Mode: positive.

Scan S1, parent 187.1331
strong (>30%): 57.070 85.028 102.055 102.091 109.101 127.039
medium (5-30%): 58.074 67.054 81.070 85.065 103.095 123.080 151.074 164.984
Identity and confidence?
Best ion formula, uncertain: C10H19O3+. This scan alone may not settle the call. Much of the strong signal is not assigned to this ion. Eluted at 26 s.

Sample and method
Source: Alternaria
Acquired on: Q Exactive
Study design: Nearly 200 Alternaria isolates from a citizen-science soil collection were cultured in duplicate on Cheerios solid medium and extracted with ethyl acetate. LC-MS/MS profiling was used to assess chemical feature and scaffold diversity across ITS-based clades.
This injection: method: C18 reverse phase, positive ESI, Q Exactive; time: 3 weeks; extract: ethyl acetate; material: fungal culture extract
Project: Chemical and Genetic Fungal Diversity
